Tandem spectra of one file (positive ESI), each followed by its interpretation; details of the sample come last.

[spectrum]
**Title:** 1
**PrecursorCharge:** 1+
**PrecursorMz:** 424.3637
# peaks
(85.1013 2); (87.0441 1); (89.0598 100); (107.0704 2); (133.0860 75)
(151.0966 6) C6H15O4+; (177.1123 10); (195.1230 6) C8H19O5+; (239.1491 75) C10H23O6+; (407.2924 1)
(407.3363 1)
Call: [M+NH4]+ of C22H46O6; probably Laureth-5, CCCCCCCCCCCCOCCOCCOCCOCCOCCO or a near isomer. Likely class: Organooxygen compounds. Estimated probability 0.80. Retention 10.9 min.
Structure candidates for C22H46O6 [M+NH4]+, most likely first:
Laureth-5, CCCCCCCCCCCCOCCOCCOCCOCCOCCO (0.80)
something else (0.20)

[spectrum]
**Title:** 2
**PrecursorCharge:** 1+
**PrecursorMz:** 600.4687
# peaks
(81.0700 1); (87.0441 6) C4H7O2+; (89.0598 100) C4H9O2+; (93.0697 1); (95.0857 2)
(107.0857 1); (109.1010 2); (111.0807 1); (119.0860 1); (121.0643 1)
(121.1013 1); (131.0702 3); (133.0860 75) C6H13O3+; (149.0965 1); (163.1116 1)
(177.1122 20) C8H17O4+; (221.1376 4); (239.1490 2); (283.1750 2); (327.2026 2)
(371.2296 3); (415.2540 26) C18H39O10+
Call: [M+NH4]+ of C30H62O10; probably Polidocanol, CCCCCCCCCCCCOCCOCCOCCOCCOCCOCCOCCOCCOCCO or a near isomer. Likely class: Organooxygen compounds. Estimated probability 0.86. Retention 10.9 min.
Structure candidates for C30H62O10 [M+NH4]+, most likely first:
Polidocanol, CCCCCCCCCCCCOCCOCCOCCOCCOCCOCCOCCOCCOCCO (0.86)
something else (0.14)

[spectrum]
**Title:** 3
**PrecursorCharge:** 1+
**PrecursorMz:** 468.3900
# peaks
(87.0443 2); (89.0598 100); (107.0704 2); (133.0860 65); (151.0966 1)
(177.1123 17); (195.1227 5) C8H19O5+; (221.1380 1); (239.1491 4) C10H23O6+; (283.1754 55) C12H27O7+
Call: Ion C24H54NO7+, likely [M+NH4]+ of C24H50O7; structure open. Likely class: Organooxygen compounds. Estimated probability 0.84. Retention 10.9 min.
Structure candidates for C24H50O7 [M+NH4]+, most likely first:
Hexaethylene glycol monododecyl ether, CCCCCCCCCCCCOCCOCCOCCOCCOCCOCCO (0.38)
CCCCCCCCCCC(C)OCCOCCOCCOCCOCCOCCO (in silico) (0.05)
something else (0.57)

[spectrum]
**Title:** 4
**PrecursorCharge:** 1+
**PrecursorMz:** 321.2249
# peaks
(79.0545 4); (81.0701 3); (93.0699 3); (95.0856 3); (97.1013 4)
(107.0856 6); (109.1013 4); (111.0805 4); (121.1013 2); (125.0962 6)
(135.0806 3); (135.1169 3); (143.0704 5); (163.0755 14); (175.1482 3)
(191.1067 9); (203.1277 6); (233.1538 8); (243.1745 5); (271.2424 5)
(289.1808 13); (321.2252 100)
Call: By mass alone: 135.1169 C10H15+, 135.0806 C9H11O+, 125.0962 C8H13O+, 121.1013 C9H13+, 111.0805 C7H11O+, 109.1013 C8H13+, 107.0856 C8H11+, 97.1013 C7H13+, 95.0856 C7H11+, 93.0699 C7H9+, 81.0701 C6H9+, 79.0545 C6H7+. Retention 10.9 min.

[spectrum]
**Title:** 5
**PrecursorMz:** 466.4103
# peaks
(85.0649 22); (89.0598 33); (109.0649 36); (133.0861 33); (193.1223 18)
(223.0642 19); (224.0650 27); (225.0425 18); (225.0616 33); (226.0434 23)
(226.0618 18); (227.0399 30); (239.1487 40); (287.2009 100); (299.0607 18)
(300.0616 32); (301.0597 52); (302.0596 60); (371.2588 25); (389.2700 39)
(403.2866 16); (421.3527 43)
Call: Ion formula C25H56NO6+; adduct and structure open. This scan alone may not settle the call. Retention 11.0 min.

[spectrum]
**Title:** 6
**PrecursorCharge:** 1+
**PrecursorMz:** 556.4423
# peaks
(81.0701 1); (87.0442 5) C4H7O2+; (89.0598 100) C4H9O2+; (95.0856 1); (107.0703 1)
(117.0910 1); (131.0703 2); (133.0860 68) C6H13O3+; (151.0970 1); (177.1123 17) C8H17O4+
(221.1379 2); (239.1489 1); (283.1749 3); (327.2011 3); (339.2903 1)
(371.2281 23) C16H35O9+
Call: [M+NH4]+ of C28H58O9; probably Octaethylene glycol monododecyl ether, CCCCCCCCCCCCOCCOCCOCCOCCOCCOCCOCCOCCO or a near isomer. Likely class: Organooxygen compounds. Estimated probability 0.74. Retention 10.9 min.
Structure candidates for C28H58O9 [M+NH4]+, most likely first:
Octaethylene glycol monododecyl ether, CCCCCCCCCCCCOCCOCCOCCOCCOCCOCCOCCOCCO (0.74)
something else (0.26)

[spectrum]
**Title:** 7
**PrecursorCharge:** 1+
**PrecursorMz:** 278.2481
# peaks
(81.0701 97) C6H9+; (93.0700 29) C7H9+; (95.0856 94) C7H11+; (107.0856 27) C8H11+; (109.1013 62) C8H13+
(121.1013 42) C9H13+; (123.1170 40) C9H15+; (133.1012 16) C10H13+; (135.1169 38) C10H15+; (137.1326 19) C10H17+
(145.1014 16) C11H13+; (147.1164 17) C11H15+; (149.1327 26) C11H17+; (159.1171 20); (161.1328 18) C12H17+
(163.1480 28) C12H19+; (173.1325 24); (177.1636 16) C13H21+; (187.1477 19); (243.2108 58) C18H27+
(261.2216 96) C18H29O+; (278.2483 100) C18H32NO+ (precursor)
Call: Likely the lipid FA 18:3 amide (C18H31NO, [M+H]+). Estimated probability 0.76. Retention 10.9 min.

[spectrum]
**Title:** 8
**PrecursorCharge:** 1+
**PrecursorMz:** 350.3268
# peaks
(83.0855 2); (85.0647 2); (85.1013 61) C6H13+; (87.0441 2); (89.0598 74)
(95.0856 2); (99.1168 4); (107.0704 5) C4H11O3+; (111.1168 1); (113.1326 2)
(133.0860 25); (151.0966 100) C6H15O4+; (189.1276 4); (205.1226 4); (224.1071 7)
(245.1902 18); (273.1850 17); (305.2123 5); (309.2250 9); (332.2337 3)
(332.2693 3); (333.3002 29) C19H41O4+
Call: [M+NH4]+ of C19H40O4; a weak lead is 2-[2-(2-tridecoxyethoxy)ethoxy]ethanol, CCCCCCCCCCCCCOCCOCCOCCO or something close to it. Likely class: Organooxygen compounds. Estimated probability 0.55. Retention 10.9 min.
Structure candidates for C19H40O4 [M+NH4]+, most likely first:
2-[2-(2-tridecoxyethoxy)ethoxy]ethanol, CCCCCCCCCCCCCOCCOCCOCCO (0.55)
something else (0.45)

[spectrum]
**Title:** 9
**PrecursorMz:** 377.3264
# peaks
(81.0700 7) C6H9+; (85.1014 42) C6H13+; (89.0598 100); (95.0856 8) C7H11+; (105.0700 6) C8H9+
(107.0703 7) C4H11O3+; (107.0858 5) C8H11+; (109.1012 6) C8H13+; (119.0859 7) C9H11+; (133.0860 64)
(135.0804 5) C9H11O+; (135.1170 5) C10H15+; (145.1012 5) C11H13+; (149.0966 5) C10H13O+; (151.0966 9) C6H15O4+
(177.1123 11); (195.1229 50) C8H19O5+; (261.1848 5); (275.2006 6); (327.2328 5)
(345.2436 7); (377.3235 10) C21H45O5+ (precursor)
Call: [M+H]+ of C21H44O5; a weak lead is 2-[2-[2-(2-tridecoxyethoxy)ethoxy]ethoxy]ethanol, CCCCCCCCCCCCCOCCOCCOCCOCCO or something close to it. Likely class: Organooxygen compounds. Estimated probability 0.60. Retention 11.0 min.
Structure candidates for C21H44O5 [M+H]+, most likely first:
2-[2-[2-(2-tridecoxyethoxy)ethoxy]ethoxy]ethanol, CCCCCCCCCCCCCOCCOCCOCCOCCO (0.60)
something else (0.40)

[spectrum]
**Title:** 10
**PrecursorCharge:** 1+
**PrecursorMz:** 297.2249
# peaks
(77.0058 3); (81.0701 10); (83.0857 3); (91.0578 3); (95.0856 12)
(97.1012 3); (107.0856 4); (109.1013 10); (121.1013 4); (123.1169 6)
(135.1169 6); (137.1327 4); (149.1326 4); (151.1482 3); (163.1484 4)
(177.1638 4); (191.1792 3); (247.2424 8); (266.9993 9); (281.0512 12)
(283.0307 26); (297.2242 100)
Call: By mass alone: 163.1484 C12H19+, 151.1482 C11H19+, 149.1326 C11H17+, 137.1327 C10H17+, 135.1169 C10H15+, 123.1169 C9H15+, 121.1013 C9H13+, 109.1013 C8H13+, 107.0856 C8H11+, 97.1012 C7H13+, 95.0856 C7H11+, 83.0857 C6H11+, 81.0701 C6H9+. Retention 11.0 min.

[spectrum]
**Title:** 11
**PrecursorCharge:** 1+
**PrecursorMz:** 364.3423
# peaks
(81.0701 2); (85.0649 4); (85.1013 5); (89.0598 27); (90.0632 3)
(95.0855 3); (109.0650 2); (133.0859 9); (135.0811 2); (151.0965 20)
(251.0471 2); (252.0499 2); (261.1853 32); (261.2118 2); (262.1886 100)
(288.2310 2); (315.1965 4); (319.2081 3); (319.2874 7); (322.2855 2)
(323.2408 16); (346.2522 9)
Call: Tentative composition C20H46NO4+. This scan alone may not settle the call. Some main peaks are unassigned, so the spectrum may be mixed. Retention 11.0 min.

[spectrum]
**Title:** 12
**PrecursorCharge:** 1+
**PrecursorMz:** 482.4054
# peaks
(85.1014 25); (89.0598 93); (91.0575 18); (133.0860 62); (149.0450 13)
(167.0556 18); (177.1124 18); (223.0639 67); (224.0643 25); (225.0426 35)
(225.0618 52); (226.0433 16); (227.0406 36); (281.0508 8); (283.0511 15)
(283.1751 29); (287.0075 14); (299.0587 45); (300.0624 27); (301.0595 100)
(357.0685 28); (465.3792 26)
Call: Ion C25H56NO7+, likely [M+NH4]+ of C25H52O7; structure open. Retention 11.0 min.

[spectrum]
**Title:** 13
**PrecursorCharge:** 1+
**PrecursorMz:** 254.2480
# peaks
(81.0701 28) C6H9+; (83.0857 52) C6H11+; (86.0602 9) C4H8NO+; (93.0699 12) C7H9+; (95.0856 28) C7H11+
(97.0648 14) C6H9O+; (97.1013 44) C7H13+; (100.0757 18) C5H10NO+; (107.0856 15) C8H11+; (109.1013 18) C8H13+
(111.0806 16) C7H11O+; (111.1169 14) C8H15+; (114.0914 19) C6H12NO+; (121.1013 25) C9H13+; (123.1169 14) C9H15+
(128.1071 12) C7H14NO+; (135.1169 33) C10H15+; (149.1326 21); (163.1483 14); (219.2110 49) C16H27+
(237.2215 37) C16H29O+; (254.2479 100) C16H32NO+ (precursor)
Call: Ion C16H32NO+, likely [M+H]+ of C16H31NO; structure open. Likely class: Fatty Acyls. Estimated probability 0.74. Retention 10.9 min.

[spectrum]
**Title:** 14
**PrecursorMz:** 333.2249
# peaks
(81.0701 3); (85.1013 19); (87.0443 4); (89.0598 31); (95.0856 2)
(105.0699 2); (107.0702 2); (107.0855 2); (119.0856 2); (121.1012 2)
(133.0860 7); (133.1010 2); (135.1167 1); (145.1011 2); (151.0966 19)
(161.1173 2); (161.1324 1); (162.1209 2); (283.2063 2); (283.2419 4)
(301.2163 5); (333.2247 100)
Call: By mass alone: 151.0966 C6H15O4+, 145.1011 C11H13+, 133.1010 C10H13+, 133.0860 C6H13O3+, 121.1012 C9H13+, 119.0856 C9H11+, 107.0855 C8H11+, 107.0702 C4H11O3+, 105.0699 C8H9+, 95.0856 C7H11+, 89.0598 C4H9O2+, 87.0443 C4H7O2+, 85.1013 C6H13+, 81.0701 C6H9+. Retention 11.0 min.

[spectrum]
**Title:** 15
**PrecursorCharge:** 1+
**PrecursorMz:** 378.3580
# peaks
(81.0699 6) C6H9+; (85.1013 34) C6H13+; (87.0443 5) C4H7O2+; (89.0598 88); (90.0631 9)
(97.0648 6) C6H9O+; (107.0702 8) C4H11O3+; (109.1015 5) C8H13+; (129.0184 16); (133.0860 31)
(133.1009 6) C10H13+; (134.0894 5); (151.0966 100) C6H15O4+; (185.0810 9); (195.1233 14)
(196.1264 9); (301.2166 10); (333.2248 70); (333.3007 41) C19H41O4+; (360.2307 5)
(360.2697 13); (378.3592 19) C21H48NO4+ (precursor)
Call: [M+NH4]+ of C21H44O4; a weak lead is 2-[2-(2-pentadecoxyethoxy)ethoxy]ethanol, CCCCCCCCCCCCCCCOCCOCCOCCO or something close to it. Estimated probability 0.51. Retention 11.0 min.
Structure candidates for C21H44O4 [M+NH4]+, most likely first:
2-[2-(2-pentadecoxyethoxy)ethoxy]ethanol, CCCCCCCCCCCCCCCOCCOCCOCCO (0.23)
something else (0.77)

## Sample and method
Source given for the study: environmental samples
Instrument: Q Exactive
Study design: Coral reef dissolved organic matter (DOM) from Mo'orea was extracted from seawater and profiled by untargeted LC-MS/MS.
Setting: coral reef, Mo'orea
Method: Q Exactive LC-MS/MS, PPL extract
Material: seawater DOM (PPL extract)
Study: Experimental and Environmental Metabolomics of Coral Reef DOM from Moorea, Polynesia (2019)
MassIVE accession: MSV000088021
